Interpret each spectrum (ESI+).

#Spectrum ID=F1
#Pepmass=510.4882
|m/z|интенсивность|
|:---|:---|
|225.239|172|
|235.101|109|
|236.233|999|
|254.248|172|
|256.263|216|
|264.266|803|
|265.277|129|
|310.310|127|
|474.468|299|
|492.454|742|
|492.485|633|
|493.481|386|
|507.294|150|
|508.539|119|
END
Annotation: Ion formula C32H64NO3+; adduct and structure open. Likely class: Sphingolipids. (p = 0.91). RT 9.3 min.
Peak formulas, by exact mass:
  474.468 C32H60NO+ (2 H2O lost)
  310.310 C20H40NO+
  264.266 C18H34N+
  256.263 C16H34NO+
  254.248 C16H32NO+

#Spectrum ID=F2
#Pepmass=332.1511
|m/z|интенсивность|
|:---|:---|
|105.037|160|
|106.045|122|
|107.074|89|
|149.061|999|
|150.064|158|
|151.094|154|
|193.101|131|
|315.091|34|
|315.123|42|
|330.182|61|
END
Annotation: Likely formula C18H18O5 ([M+NH4]+, ion C18H22NO5+). A better scan would help confirm this. (p = 0.71). RT 9.5 min.
Structure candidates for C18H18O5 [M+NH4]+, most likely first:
  Diethylene glycol dibenzoate, O=C(OCCOCCOC(=O)c1ccccc1)c1ccccc1 32%
  none of these 68%
Peak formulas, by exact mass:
  315.123 C18H19O5+ (NH3 lost)
  193.101 C15H13+
  149.061 C9H9O2+

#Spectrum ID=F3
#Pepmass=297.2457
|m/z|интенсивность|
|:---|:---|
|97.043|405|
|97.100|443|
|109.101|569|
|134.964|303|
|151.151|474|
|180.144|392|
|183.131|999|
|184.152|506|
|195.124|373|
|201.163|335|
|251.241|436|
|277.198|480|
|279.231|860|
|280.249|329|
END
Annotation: Losses from the precursor: CH2O2 to 251.241. Fragments with one fitting formula: 97.100 C7H13+. RT 9.5 min.

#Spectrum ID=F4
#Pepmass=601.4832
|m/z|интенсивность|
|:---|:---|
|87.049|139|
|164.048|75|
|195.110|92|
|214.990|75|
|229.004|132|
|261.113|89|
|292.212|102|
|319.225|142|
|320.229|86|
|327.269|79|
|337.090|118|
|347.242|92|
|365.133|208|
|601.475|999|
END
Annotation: Best ion formula, uncertain: C36H66NaO5+. Another ion of the same compound would help confirm this. RT 9.5 min.

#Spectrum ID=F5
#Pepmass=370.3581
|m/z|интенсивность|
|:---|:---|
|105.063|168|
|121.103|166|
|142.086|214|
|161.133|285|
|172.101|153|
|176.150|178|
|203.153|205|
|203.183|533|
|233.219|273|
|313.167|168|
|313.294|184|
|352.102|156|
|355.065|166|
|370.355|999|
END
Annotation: Fragments with one fitting formula: 121.103 C9H13+. RT 9.6 min.

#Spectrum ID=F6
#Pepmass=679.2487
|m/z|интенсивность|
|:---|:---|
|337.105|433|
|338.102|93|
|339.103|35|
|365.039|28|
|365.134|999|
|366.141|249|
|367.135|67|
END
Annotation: Candidate ion formulas, none certain: C40H39O10+ (91% of fragment height). RT 9.6 min.

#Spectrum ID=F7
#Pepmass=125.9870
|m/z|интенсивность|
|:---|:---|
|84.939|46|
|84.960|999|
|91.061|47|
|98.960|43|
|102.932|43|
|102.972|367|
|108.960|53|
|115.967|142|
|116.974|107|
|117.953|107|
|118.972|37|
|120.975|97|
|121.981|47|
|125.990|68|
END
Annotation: Reads as inorganic or metal-containing ion. (p = 0.80). RT 10.0 min.

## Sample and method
Source given for the study: environmental samples
Instrument: maXis
Run details: method: reverse phase C18, positive ESI, maXis II; setting: semi-arid steppe facility; material: soil swab near human cadaver; treatment: cadaver decomposition
Project: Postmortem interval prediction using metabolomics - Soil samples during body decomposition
